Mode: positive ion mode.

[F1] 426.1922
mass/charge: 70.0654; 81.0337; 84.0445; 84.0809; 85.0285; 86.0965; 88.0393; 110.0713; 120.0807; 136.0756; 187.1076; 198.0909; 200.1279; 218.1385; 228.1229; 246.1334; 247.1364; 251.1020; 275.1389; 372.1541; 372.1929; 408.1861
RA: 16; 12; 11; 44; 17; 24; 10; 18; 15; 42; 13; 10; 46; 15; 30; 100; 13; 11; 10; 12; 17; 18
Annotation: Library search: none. No confident formula. Small ions: 88.0393 C3H6NO2+, 86.0965 C5H12N+, 85.0285 C4H5O2+, 84.0809 C5H10N+, 84.0445 C4H6NO+, 70.0654 C4H8N+. Often a marker: 86.0965 (leucine or isoleucine immonium), 84.0809 (lysine or pipecolate immonium), 70.0654 (proline immonium); isomers are possible. RT 30 s.

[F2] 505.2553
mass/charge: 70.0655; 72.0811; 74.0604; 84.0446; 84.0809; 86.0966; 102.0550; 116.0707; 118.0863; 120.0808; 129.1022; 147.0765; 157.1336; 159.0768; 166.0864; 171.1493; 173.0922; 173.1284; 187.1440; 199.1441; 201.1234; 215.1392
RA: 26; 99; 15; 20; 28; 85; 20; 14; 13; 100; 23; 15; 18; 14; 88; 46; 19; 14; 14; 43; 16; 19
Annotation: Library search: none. No confident formula. Small ions: 118.0863 C5H12NO2+, 116.0707 C5H10NO2+, 102.0550 C4H8NO2+, 86.0966 C5H12N+, 84.0809 C5H10N+, 84.0446 C4H6NO+, 74.0604 C3H8NO+, 72.0811 C4H10N+, 70.0655 C4H8N+. Often a marker: 86.0966 (leucine or isoleucine immonium), 84.0809 (lysine or pipecolate immonium), 84.0446 (glutamate or glutamine fragment); isomers are possible. RT 31 s.

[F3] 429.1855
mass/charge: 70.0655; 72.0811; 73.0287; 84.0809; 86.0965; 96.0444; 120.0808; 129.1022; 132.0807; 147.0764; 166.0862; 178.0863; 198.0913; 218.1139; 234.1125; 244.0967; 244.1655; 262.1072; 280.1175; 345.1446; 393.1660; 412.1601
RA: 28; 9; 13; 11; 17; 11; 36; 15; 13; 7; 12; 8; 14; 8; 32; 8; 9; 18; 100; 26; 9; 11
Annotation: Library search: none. Formula candidates: C19H29N2O9+ 0.73; C23H29N2O4S+ 0.10. Assuming C19H29N2O9+: fragments: 412.1601 C19H26NO9+, 393.1660 C19H25N2O7+, 345.1446 C18H21N2O5+, 280.1175 C14H18NO5+, 262.1072 C14H16NO4+, 234.1125 C13H16NO3+, 198.0913 C13H12NO+, 178.0863 C10H12NO2+, 166.0862 C9H12NO2+, 147.0764 C5H11N2O3+, 132.0807 C9H10N+, 96.0444 C5H6NO+, 86.0965 C5H12N+, 84.0809 C5H10N+, 73.0287 C3H5O2+, 72.0811 C4H10N+, 70.0655 C4H8N+. Mass differences fit NH3 to 412.1601. RT 32 s.

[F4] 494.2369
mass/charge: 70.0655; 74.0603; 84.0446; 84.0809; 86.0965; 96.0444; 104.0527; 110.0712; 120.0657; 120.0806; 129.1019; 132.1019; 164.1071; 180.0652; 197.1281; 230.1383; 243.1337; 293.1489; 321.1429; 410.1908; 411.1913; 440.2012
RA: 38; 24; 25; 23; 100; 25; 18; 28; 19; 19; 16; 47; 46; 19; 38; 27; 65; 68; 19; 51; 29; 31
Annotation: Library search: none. No confident formula. Small ions: 86.0965 C5H12N+, 84.0809 C5H10N+, 84.0446 C4H6NO+, 74.0603 C3H8NO+, 70.0655 C4H8N+. Often a marker: 86.0965 (leucine or isoleucine immonium), 84.0809 (lysine or pipecolate immonium), 84.0446 (glutamate or glutamine fragment); isomers are possible. RT 40 s.

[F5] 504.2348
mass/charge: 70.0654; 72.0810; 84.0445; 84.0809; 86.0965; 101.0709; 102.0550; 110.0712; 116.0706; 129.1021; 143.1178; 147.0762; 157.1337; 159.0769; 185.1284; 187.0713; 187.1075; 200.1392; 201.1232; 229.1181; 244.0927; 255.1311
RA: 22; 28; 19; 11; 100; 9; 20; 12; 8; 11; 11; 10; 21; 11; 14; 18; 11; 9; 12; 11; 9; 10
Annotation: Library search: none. No confident formula. Small ions: 116.0706 C5H10NO2+, 102.0550 C4H8NO2+, 101.0709 C4H9N2O+, 86.0965 C5H12N+, 84.0809 C5H10N+, 84.0445 C4H6NO+, 72.0810 C4H10N+, 70.0654 C4H8N+. Often a marker: 86.0965 (leucine or isoleucine immonium), 84.0445 (glutamate or glutamine fragment), 70.0654 (proline immonium); isomers are possible. RT 41 s.

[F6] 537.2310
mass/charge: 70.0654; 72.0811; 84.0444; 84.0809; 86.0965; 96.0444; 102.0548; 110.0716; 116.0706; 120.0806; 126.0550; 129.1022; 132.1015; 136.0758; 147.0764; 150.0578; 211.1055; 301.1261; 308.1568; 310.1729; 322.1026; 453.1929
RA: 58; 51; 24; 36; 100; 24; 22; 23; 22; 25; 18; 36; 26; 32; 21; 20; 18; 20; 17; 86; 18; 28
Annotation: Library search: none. No confident formula. Small ions: 116.0706 C5H10NO2+, 102.0548 C4H8NO2+, 86.0965 C5H12N+, 84.0809 C5H10N+, 84.0444 C4H6NO+, 72.0811 C4H10N+, 70.0654 C4H8N+. Often a marker: 86.0965 (leucine or isoleucine immonium), 84.0809 (lysine or pipecolate immonium), 84.0444 (glutamate or glutamine fragment); isomers are possible. RT 58 s.

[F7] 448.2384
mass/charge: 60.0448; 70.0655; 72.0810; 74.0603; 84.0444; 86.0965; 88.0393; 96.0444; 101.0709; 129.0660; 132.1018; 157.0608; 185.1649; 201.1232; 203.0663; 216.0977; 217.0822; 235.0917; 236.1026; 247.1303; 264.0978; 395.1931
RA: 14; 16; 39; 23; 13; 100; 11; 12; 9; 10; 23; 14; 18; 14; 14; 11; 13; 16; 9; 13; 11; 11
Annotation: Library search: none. No confident formula. Small ions: 101.0709 C4H9N2O+, 88.0393 C3H6NO2+, 86.0965 C5H12N+, 84.0444 C4H6NO+, 74.0603 C3H8NO+, 72.0810 C4H10N+, 70.0655 C4H8N+, 60.0448 C2H6NO+. Often a marker: 86.0965 (leucine or isoleucine immonium), 70.0655 (proline immonium); isomers are possible. RT 58 s.

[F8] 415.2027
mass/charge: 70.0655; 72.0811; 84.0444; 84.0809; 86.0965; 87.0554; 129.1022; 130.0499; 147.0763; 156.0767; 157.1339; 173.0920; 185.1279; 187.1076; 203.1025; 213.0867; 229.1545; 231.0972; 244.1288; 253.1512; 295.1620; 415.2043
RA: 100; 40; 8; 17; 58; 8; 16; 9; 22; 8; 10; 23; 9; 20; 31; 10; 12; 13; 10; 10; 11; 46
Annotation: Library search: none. No confident formula. Mass differences fit C6H10O5 to 253.1512. Small ions: 130.0499 C5H8NO3+, 87.0554 C3H7N2O+, 86.0965 C5H12N+, 84.0809 C5H10N+, 84.0444 C4H6NO+, 72.0811 C4H10N+, 70.0655 C4H8N+. Often a marker: 86.0965 (leucine or isoleucine immonium), 84.0809 (lysine or pipecolate immonium), 70.0655 (proline immonium); isomers are possible. RT 76 s.

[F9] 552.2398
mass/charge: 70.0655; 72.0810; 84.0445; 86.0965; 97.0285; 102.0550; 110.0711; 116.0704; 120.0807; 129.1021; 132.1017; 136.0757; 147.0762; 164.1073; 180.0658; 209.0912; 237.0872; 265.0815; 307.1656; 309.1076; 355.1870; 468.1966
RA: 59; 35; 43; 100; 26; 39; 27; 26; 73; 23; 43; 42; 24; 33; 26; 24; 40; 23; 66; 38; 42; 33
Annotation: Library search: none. Formula candidates: C22H38N3O13+ 0.21. Small ions: 116.0704 C5H10NO2+, 102.0550 C4H8NO2+, 86.0965 C5H12N+, 84.0445 C4H6NO+, 72.0810 C4H10N+, 70.0655 C4H8N+. Often a marker: 86.0965 (leucine or isoleucine immonium), 84.0445 (glutamate or glutamine fragment), 70.0655 (proline immonium); isomers are possible. RT 80 s.

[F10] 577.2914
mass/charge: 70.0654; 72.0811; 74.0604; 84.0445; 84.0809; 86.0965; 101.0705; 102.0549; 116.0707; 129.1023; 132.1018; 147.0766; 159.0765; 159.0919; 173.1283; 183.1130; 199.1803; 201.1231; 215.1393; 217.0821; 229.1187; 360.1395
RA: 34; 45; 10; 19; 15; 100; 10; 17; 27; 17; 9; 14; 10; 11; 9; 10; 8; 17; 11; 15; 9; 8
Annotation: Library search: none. No confident formula. Small ions: 116.0707 C5H10NO2+, 102.0549 C4H8NO2+, 101.0705 C4H9N2O+, 86.0965 C5H12N+, 84.0809 C5H10N+, 84.0445 C4H6NO+, 74.0604 C3H8NO+, 72.0811 C4H10N+, 70.0654 C4H8N+. Often a marker: 86.0965 (leucine or isoleucine immonium), 84.0809 (lysine or pipecolate immonium), 84.0445 (glutamate or glutamine fragment); isomers are possible. RT 88 s.

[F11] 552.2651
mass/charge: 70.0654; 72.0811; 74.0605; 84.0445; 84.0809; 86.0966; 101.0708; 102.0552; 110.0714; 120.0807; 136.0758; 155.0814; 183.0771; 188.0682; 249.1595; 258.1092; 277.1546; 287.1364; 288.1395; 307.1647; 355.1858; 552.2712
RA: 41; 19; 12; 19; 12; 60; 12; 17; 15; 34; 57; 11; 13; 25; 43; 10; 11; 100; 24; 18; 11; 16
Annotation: Best ion formula, uncertain: C23H39N5NaO9+. Another ion of the same compound would help confirm this. Estimated probability 0.56. RT 88 s.
Assigned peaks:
70.0654: C4H8N+
72.0811: C4H10N+
74.0605: C3H8NO+
84.0445: C4H6NO+
84.0809: C5H10N+
86.0966: C5H12N+
101.0708: C4H9N2O+
102.0552: C4H8NO2+
110.0714: C5H8N3+
136.0758: C8H10NO+
155.0814: C7H11N2O2+
188.0682: C9H11NNaO2+

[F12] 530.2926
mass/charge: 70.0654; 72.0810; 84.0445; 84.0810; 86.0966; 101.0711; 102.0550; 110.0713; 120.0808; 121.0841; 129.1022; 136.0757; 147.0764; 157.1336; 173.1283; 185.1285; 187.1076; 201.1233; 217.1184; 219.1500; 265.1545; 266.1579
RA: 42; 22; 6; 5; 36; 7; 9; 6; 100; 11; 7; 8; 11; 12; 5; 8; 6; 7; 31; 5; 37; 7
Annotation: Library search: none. No confident formula. Small ions: 102.0550 C4H8NO2+, 101.0711 C4H9N2O+, 86.0966 C5H12N+, 84.0810 C5H10N+, 84.0445 C4H6NO+, 72.0810 C4H10N+, 70.0654 C4H8N+. Often a marker: 86.0966 (leucine or isoleucine immonium), 70.0654 (proline immonium); isomers are possible. RT 89 s.

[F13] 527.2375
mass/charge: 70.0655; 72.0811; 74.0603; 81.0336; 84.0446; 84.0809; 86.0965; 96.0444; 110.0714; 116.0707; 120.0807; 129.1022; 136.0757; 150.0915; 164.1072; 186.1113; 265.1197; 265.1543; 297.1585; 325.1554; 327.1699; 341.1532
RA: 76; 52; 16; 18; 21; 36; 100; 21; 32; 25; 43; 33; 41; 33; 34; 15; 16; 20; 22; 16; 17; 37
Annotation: Best ion formula, uncertain: C23H35N4O10+. Another ion of the same compound would help confirm this. Estimated probability 0.58. RT 94 s.
Assigned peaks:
70.0655: C4H8N+
72.0811: C4H10N+
74.0603: C3H8NO+
81.0336: C5H5O+
84.0446: C4H6NO+
84.0809: C5H10N+
86.0965: C5H12N+
96.0444: C5H6NO+
110.0714: C5H8N3+
116.0707: C5H10NO2+
136.0757: C8H10NO+
150.0915: C9H12NO+
164.1072: C10H14NO+
265.1197: C13H17N2O4+
265.1543: C14H21N2O3+
297.1585: C18H21N2O2+
327.1699: C19H23N2O3+
341.1532: C12H25N2O9+

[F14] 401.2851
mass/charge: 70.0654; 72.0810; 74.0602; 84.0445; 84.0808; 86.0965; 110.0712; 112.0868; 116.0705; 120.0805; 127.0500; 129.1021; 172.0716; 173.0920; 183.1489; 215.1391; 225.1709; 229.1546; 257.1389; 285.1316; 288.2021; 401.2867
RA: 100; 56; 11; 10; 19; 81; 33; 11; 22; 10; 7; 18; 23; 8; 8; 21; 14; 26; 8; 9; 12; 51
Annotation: Likely isoleucylleucylarginine, CCC(C)C(N)C(=O)NC(CC(C)C)C(=O)NC(CCCN=C(N)N)C(=O)O or a close isomer (C18H36N6O4, [M+H]+). Estimated probability 0.90. RT 103 s.
Assigned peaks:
70.0654: C4H8N+
72.0810: C4H10N+
74.0602: C3H8NO+
84.0445: C4H6NO+
84.0808: C5H10N+
86.0965: C5H12N+
110.0712: C5H8N3+
112.0868: C5H10N3+
116.0705: C5H10NO2+
127.0500: C5H7N2O2+
172.0716: C6H10N3O3+
173.0920: C7H13N2O3+
183.1489: C10H19N2O+
215.1391: C10H19N2O3+
225.1709: C11H21N4O+
229.1546: C11H21N2O3+
288.2021: C12H26N5O3+
401.2867: C18H37N6O4+ precursor

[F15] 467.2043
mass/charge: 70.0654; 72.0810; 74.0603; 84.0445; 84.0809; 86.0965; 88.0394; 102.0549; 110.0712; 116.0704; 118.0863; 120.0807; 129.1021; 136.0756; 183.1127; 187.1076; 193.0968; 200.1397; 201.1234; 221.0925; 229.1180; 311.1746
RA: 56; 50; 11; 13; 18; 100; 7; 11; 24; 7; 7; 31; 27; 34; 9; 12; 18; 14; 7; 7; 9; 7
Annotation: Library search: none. No confident formula. Small ions: 118.0863 C5H12NO2+, 116.0704 C5H10NO2+, 102.0549 C4H8NO2+, 88.0394 C3H6NO2+, 86.0965 C5H12N+, 84.0809 C5H10N+, 84.0445 C4H6NO+, 74.0603 C3H8NO+, 72.0810 C4H10N+, 70.0654 C4H8N+. Often a marker: 86.0965 (leucine or isoleucine immonium), 84.0809 (lysine or pipecolate immonium), 70.0654 (proline immonium); isomers are possible. RT 109 s.

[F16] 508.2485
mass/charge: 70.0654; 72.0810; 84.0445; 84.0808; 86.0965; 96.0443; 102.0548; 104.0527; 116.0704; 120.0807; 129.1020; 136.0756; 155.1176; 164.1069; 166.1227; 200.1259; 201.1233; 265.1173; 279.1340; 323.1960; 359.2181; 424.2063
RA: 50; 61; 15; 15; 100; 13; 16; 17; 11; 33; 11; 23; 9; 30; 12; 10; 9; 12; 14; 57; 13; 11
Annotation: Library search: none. No confident formula. Small ions: 116.0704 C5H10NO2+, 102.0548 C4H8NO2+, 86.0965 C5H12N+, 84.0808 C5H10N+, 84.0445 C4H6NO+, 72.0810 C4H10N+, 70.0654 C4H8N+. Often a marker: 86.0965 (leucine or isoleucine immonium), 70.0654 (proline immonium); isomers are possible. RT 111 s.

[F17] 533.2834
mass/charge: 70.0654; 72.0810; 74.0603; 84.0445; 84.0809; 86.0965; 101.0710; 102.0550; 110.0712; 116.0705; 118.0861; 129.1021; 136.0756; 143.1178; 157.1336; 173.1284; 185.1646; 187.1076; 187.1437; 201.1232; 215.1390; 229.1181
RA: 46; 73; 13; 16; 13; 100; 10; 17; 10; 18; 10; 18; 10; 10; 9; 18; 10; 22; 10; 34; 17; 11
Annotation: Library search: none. No confident formula. Small ions: 118.0861 C5H12NO2+, 116.0705 C5H10NO2+, 102.0550 C4H8NO2+, 101.0710 C4H9N2O+, 86.0965 C5H12N+, 84.0809 C5H10N+, 84.0445 C4H6NO+, 74.0603 C3H8NO+, 72.0810 C4H10N+, 70.0654 C4H8N+. Often a marker: 86.0965 (leucine or isoleucine immonium), 84.0445 (glutamate or glutamine fragment), 70.0654 (proline immonium); isomers are possible. RT 112 s.

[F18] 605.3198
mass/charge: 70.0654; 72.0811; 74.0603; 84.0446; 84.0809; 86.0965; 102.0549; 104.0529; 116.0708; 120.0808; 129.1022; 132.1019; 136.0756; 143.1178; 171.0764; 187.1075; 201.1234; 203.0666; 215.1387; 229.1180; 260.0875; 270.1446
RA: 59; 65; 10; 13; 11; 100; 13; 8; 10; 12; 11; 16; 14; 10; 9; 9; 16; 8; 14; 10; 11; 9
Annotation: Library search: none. No confident formula. Small ions: 116.0708 C5H10NO2+, 102.0549 C4H8NO2+, 86.0965 C5H12N+, 84.0809 C5H10N+, 84.0446 C4H6NO+, 74.0603 C3H8NO+, 72.0811 C4H10N+, 70.0654 C4H8N+. Often a marker: 86.0965 (leucine or isoleucine immonium), 70.0654 (proline immonium); isomers are possible. RT 123 s.

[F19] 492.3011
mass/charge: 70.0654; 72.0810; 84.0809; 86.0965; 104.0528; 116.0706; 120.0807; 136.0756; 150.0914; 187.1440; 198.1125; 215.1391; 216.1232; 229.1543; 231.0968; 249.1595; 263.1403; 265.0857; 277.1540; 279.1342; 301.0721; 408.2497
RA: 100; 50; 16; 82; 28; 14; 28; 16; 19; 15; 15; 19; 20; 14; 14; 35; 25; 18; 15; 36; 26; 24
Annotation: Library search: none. No confident formula. Small ions: 116.0706 C5H10NO2+, 86.0965 C5H12N+, 84.0809 C5H10N+, 72.0810 C4H10N+, 70.0654 C4H8N+. Often a marker: 86.0965 (leucine or isoleucine immonium), 84.0809 (lysine or pipecolate immonium), 70.0654 (proline immonium); isomers are possible. RT 125 s.

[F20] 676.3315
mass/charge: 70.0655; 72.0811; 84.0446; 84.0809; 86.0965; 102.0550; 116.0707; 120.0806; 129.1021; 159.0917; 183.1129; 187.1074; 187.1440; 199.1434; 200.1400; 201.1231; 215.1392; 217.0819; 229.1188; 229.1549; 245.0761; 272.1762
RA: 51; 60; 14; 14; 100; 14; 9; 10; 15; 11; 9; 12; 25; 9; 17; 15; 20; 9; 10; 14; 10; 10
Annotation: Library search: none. No confident formula. Small ions: 116.0707 C5H10NO2+, 102.0550 C4H8NO2+, 86.0965 C5H12N+, 84.0809 C5H10N+, 84.0446 C4H6NO+, 72.0811 C4H10N+, 70.0655 C4H8N+. Often a marker: 86.0965 (leucine or isoleucine immonium), 70.0655 (proline immonium); isomers are possible. RT 126 s.

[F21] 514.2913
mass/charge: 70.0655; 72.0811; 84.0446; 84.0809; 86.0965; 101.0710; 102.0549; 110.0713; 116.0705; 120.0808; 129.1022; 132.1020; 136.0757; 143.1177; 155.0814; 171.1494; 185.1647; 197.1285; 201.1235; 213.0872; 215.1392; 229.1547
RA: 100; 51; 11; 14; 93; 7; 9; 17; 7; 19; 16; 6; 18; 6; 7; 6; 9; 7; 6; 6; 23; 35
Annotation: Best ion formula, uncertain: C23H40N5O8+. Estimated probability 0.69. RT 132 s.
Assigned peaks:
70.0655: C4H8N+
72.0811: C4H10N+
84.0446: C4H6NO+
84.0809: C5H10N+
86.0965: C5H12N+
101.0710: C4H9N2O+
102.0549: C4H8NO2+
110.0713: C5H8N3+
116.0705: C5H10NO2+
132.1020: C6H14NO2+
136.0757: C8H10NO+
143.1177: C7H15N2O+
155.0814: C7H11N2O2+
171.1494: C9H19N2O+
185.1647: C10H21N2O+
197.1285: C10H17N2O2+
201.1235: C9H17N2O3+
213.0872: C9H13N2O4+
215.1392: C10H19N2O3+
229.1547: C11H21N2O3+

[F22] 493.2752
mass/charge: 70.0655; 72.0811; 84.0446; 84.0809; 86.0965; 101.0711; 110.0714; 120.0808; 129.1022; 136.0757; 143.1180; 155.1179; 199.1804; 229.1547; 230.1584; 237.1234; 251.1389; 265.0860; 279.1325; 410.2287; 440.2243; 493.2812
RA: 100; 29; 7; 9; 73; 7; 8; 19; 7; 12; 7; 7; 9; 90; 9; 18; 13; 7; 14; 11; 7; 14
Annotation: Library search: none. Formula candidates: C22H41N2O10+ 0.10. Small ions: 101.0711 C4H9N2O+, 86.0965 C5H12N+, 84.0809 C5H10N+, 84.0446 C4H6NO+, 72.0811 C4H10N+, 70.0655 C4H8N+. Often a marker: 86.0965 (leucine or isoleucine immonium), 70.0655 (proline immonium); isomers are possible. RT 134 s.

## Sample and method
Organism: Mus musculus
Acquired on: Q Exactive
Preparation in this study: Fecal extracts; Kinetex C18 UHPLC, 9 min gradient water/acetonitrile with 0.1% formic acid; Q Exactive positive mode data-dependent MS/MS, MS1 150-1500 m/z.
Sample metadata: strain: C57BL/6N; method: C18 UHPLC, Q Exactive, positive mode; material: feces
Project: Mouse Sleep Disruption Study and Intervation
Tags: Sleep Disruption
